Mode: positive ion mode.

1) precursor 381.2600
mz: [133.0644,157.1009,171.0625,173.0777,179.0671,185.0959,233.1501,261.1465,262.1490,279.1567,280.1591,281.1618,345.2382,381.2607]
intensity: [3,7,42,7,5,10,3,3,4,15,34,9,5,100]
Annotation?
Precursor loses 2 H2O to 345.2382. Fragments with one fitting formula: 157.1009 C12H13+. No formula scored well. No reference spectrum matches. Retention time: 12.1 min.

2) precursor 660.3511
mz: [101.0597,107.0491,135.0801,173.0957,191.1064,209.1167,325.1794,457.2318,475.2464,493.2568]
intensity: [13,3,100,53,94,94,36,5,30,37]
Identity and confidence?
Likely CC(C)(c1ccc(OCC(O)CO)cc1)c1ccc(OCC(O)COc2ccc(C(C)(C)c3ccc(OCC4CO4)cc3)cc2)cc1 (C39H46O8, [M+NH4]+). Class: Benzene and substituted derivatives. Retention time: 11.6 min.
Peak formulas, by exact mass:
493.2568: C30H37O6+
475.2464: C30H35O5+
325.1794: C21H25O3+
209.1167: C12H17O3+ (piece *C(C)(C)c1ccc(OCC(O)CO)cc1)
191.1064: C12H15O2+ (piece *C(C)(C)c1ccc(OCC2CO2)cc1)
173.0957: C12H13O+
135.0801: C9H11O+
101.0597: C5H9O2+
Ranked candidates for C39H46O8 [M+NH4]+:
CC(C)(c1ccc(OCC(O)CO)cc1)c1ccc(OCC(O)COc2ccc(C(C)(C)c3ccc(OCC4CO4)cc3)cc2)cc1 (0.77)
something else (0.23)

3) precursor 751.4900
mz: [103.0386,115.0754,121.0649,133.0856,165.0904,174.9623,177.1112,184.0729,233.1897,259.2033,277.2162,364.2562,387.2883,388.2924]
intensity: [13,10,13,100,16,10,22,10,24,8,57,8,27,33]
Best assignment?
Fragments with one fitting formula: 121.0649 C8H9O+, 115.0754 C6H11O2+, 103.0386 C4H7O3+. No formula scored well. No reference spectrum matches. Retention time: 13.3 min.

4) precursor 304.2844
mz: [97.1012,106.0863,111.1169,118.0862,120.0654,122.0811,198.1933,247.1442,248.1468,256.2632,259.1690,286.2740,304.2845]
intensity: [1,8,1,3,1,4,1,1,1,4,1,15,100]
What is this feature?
Tentatively N,N-bis(2-hydroxyethyl)tridecan-1-amine oxide, CCCCCCCCCCCCC[N+]([O-])(CCO)CCO or a related isomer (C17H37NO3, [M+H]+). Retention time: 11.9 min.
Peak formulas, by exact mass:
304.2845: C17H38NO3+ precursor
286.2740: C17H36NO2+
256.2632: C16H34NO+
122.0811: C4H12NO3+
118.0862: C5H12NO2+
111.1169: C8H15+
106.0863: C4H12NO2+
97.1012: C7H13+
Ranked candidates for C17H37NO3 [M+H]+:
N,N-bis(2-hydroxyethyl)tridecan-1-amine oxide, CCCCCCCCCCCCC[N+]([O-])(CCO)CCO (0.68)
something else (0.32)

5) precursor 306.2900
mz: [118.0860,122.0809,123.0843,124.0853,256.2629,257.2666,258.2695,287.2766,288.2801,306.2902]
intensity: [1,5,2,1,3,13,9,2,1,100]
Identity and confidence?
No formula scored well. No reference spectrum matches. Retention time: 13.2 min.

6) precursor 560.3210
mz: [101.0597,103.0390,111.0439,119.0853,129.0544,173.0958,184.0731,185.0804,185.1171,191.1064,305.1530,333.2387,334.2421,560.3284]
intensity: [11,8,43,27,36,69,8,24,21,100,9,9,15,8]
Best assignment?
Likely formula C31H42O8 ([M+NH4]+, ion C31H46NO8+). Class: Benzene and substituted derivatives. Retention time: 12.6 min.
Peak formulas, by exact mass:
305.1530: C21H21O2+
191.1064: C12H15O2+
185.1171: C10H17O3+
185.0804: C9H13O4+
173.0958: C12H13O+
129.0544: C6H9O3+
119.0853: C9H11+
111.0439: C6H7O2+
103.0390: C4H7O3+
101.0597: C5H9O2+

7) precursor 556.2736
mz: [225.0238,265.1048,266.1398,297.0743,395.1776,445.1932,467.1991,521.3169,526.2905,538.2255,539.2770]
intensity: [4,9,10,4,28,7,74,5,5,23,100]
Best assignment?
Best ion formula, uncertain: C27H42NO11+. This scan alone may not settle the call. Retention time: 11.7 min.

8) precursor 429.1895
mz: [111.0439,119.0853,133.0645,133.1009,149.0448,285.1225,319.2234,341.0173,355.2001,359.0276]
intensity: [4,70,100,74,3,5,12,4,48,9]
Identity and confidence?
Best ion formula, uncertain: C24H29O7+. Retention time: 11.6 min.
Peak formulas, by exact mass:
133.1009: C10H13+
133.0645: C9H9O+
119.0853: C9H11+
111.0439: C6H7O2+

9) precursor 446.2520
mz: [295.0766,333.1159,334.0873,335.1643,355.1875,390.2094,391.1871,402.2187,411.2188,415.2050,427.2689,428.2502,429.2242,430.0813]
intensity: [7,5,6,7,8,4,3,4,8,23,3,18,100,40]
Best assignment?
Best ion formula, uncertain: C25H36NO6+. This scan alone may not settle the call. Retention time: 11.8 min.
Peak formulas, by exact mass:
429.2242: C25H33O6+
335.1643: C22H23O3+

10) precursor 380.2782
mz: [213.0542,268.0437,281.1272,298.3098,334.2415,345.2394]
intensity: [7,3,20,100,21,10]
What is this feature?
Best ion formula, uncertain: C22H38NO4+. This scan alone may not settle the call. Much of the strong signal is not assigned to this ion. Retention time: 13.2 min.

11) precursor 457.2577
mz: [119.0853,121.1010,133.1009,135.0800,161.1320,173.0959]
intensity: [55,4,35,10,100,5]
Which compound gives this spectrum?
Best ion formula, uncertain: C27H37O6+. This scan alone may not settle the call. Retention time: 13.0 min.
Peak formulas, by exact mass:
173.0959: C12H13O+
161.1320: C12H17+
135.0800: C9H11O+
133.1009: C10H13+
121.1010: C9H13+
119.0853: C9H11+

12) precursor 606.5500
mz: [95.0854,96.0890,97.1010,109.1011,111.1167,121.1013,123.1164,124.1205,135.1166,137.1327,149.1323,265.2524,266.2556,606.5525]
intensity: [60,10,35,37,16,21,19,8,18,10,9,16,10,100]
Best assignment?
Fragments with one fitting formula: 149.1323 C11H17+, 137.1327 C10H17+, 135.1166 C10H15+, 123.1164 C9H15+, 121.1013 C9H13+, 111.1167 C8H15+, 109.1011 C8H13+, 97.1010 C7H13+, 95.0854 C7H11+. No formula scored well. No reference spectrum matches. Retention time: 12.1 min.

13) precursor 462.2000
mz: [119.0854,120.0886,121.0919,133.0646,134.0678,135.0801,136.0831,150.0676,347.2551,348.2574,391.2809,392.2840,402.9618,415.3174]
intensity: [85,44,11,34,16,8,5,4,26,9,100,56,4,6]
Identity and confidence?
Best ion formula, uncertain: C26H28N3O5+. This scan alone may not settle the call. Retention time: 12.9 min.

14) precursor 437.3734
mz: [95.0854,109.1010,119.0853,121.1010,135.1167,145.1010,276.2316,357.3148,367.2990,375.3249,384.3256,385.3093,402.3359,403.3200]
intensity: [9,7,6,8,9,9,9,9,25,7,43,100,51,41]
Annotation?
Best ion formula, uncertain: C26H49N2O3+. This scan alone may not settle the call. Retention time: 13.0 min.

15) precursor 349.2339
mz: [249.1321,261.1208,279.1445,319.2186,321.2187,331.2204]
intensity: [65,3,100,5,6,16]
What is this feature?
Formula candidates: C16H33N2O6+ (32% of fragment height). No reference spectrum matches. Retention time: 12.4 min.

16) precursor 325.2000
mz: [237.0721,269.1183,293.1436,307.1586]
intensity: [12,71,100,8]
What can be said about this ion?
Best ion formula, uncertain: C18H29O5+. This scan alone may not settle the call. Much of the strong signal is not assigned to this ion. Retention time: 11.7 min.

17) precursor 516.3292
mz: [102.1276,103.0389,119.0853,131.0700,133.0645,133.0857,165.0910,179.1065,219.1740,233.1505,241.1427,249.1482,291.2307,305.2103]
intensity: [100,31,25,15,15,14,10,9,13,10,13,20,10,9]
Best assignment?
Fragments with one fitting formula: 119.0853 C9H11+, 103.0389 C4H7O3+, 102.1276 C6H16N+. No formula scored well. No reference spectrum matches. Retention time: 11.7 min.

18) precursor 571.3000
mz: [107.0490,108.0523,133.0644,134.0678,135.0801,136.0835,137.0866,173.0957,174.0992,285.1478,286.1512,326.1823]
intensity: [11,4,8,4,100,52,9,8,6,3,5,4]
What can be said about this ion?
Formula candidates: C31H43N2O8+ (89% of fragment height). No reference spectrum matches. Retention time: 12.8 min.

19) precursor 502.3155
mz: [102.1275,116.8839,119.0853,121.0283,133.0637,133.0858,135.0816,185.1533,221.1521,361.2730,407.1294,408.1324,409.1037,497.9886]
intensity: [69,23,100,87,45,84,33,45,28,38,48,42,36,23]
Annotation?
Best ion formula, uncertain: C29H44NO6+. This scan alone may not settle the call. Retention time: 12.2 min.
Peak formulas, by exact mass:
361.2730: C23H37O3+
221.1521: C14H21O2+
185.1533: C11H21O2+
133.0637: C9H9O+
121.0283: C7H5O2+
119.0853: C9H11+
102.1275: C6H16N+

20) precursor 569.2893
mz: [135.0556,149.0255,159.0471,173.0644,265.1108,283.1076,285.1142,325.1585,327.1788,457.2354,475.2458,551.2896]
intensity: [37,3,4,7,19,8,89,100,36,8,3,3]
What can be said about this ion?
Best ion formula, uncertain: C36H41O6+. This scan alone may not settle the call. Retention time: 12.7 min.

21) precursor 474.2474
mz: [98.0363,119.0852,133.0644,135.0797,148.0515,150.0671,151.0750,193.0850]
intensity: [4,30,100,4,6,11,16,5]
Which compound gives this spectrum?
Best ion formula, uncertain: C26H36NO7+. This scan alone may not settle the call. Retention time: 11.5 min.
Peak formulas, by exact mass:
193.0850: C11H13O3+
151.0750: C9H11O2+
150.0671: C9H10O2+•
135.0797: C9H11O+
133.0644: C9H9O+
119.0852: C9H11+

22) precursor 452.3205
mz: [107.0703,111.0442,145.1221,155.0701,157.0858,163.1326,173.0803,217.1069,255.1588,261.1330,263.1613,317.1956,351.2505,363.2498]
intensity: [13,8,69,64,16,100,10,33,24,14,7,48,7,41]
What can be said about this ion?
Likely Bis[2-(2-butoxyethoxy)ethyl] hexandioate, CCCCOCCOCCOC(=O)CCCCC(=O)OCCOCCOCCCC (C22H42O8, [M+NH4]+). Retention time: 12.3 min.
Peak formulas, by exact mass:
351.2505: C21H35O4+
217.1069: C10H17O5+
173.0803: C8H13O4+
163.1326: C8H19O3+ (piece *OCCOCCOCCCC)
157.0858: C8H13O3+
155.0701: C8H11O3+
145.1221: C8H17O2+ (piece *CCOCCOCCCC)
111.0442: C6H7O2+
107.0703: C4H11O3+
Ranked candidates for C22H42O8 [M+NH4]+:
Bis[2-(2-butoxyethoxy)ethyl] hexandioate, CCCCOCCOCCOC(=O)CCCCC(=O)OCCOCCOCCCC (0.71)
bis[2-[2-(2-methylpropoxy)ethoxy]ethyl] hexanedioate, CC(C)COCCOCCOC(=O)CCCCC(=O)OCCOCCOCC(C)C (0.07)
bis[2-(2-butoxyethoxy)ethyl] 3-methylpentanedioate, CCCCOCCOCCOC(=O)CC(C)CC(=O)OCCOCCOCCCC (0.03)
something else (0.19)

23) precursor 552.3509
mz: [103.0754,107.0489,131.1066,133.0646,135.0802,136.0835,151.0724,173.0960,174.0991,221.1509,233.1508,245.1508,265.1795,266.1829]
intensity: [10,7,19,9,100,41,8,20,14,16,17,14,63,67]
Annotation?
Fragments with one fitting formula: 131.1066 C7H15O2+, 103.0754 C5H11O2+. No formula scored well. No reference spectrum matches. Retention time: 11.8 min.

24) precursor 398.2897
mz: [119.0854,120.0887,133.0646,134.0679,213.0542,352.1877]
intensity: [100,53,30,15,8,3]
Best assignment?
Best ion formula, uncertain: C22H40NO5+. This scan alone may not settle the call. Retention time: 12.2 min.
Peak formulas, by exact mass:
133.0646: C9H9O+
119.0854: C9H11+

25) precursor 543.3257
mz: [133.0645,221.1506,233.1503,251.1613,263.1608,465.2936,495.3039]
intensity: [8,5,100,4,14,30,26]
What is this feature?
Formula candidates: C27H47N2O9+ (97% of fragment height). If right, neutral C27H46N2O9, [M+H]+. Under C27H47N2O9+: fragment formulas: 495.3039 C26H43N2O7+, 465.2936 C25H41N2O6+, 263.1608 C11H23N2O5+, 233.1503 C10H21N2O4+, 221.1506 C9H21N2O4+, 133.0645 C9H9O+. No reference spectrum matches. Retention time: 12.7 min.

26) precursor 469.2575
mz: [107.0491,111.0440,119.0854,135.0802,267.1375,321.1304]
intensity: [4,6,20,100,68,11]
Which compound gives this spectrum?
Best ion formula, uncertain: C28H37O6+. This scan alone may not settle the call. Retention time: 12.0 min.
Peak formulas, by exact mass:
267.1375: C18H19O2+
135.0802: C9H11O+
119.0854: C9H11+
111.0440: C6H7O2+
107.0491: C7H7O+

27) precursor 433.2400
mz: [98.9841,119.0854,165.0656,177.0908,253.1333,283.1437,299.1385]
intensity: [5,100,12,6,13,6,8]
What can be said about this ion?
Fragments with one fitting formula: 119.0854 C9H11+. No formula scored well. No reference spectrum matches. Retention time: 12.2 min.

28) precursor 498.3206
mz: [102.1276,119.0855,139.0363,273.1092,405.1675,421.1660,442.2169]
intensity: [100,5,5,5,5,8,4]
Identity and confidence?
Fragments with one fitting formula: 119.0855 C9H11+, 102.1276 C6H16N+. No formula scored well. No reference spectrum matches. Retention time: 12.6 min.

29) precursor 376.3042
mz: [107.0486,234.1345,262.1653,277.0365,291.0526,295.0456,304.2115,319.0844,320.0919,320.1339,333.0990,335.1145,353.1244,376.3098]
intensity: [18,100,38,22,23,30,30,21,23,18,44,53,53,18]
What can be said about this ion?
Best ion formula, uncertain: C20H42NO5+. This scan alone may not settle the call. Retention time: 11.8 min.

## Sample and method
Source: Homo sapiens
Instrument: LTQ Orbitrap Velos
Preparation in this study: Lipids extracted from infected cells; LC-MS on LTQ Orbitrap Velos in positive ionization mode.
Sample: dose: MOI 5; method: lipidomics, positive ionization, LTQ Orbitrap Velos; treatment: icSARS-CoV delta ORF6 mutant infection; material: cells; strain: 2B4; time: 60 h post-infection
Project: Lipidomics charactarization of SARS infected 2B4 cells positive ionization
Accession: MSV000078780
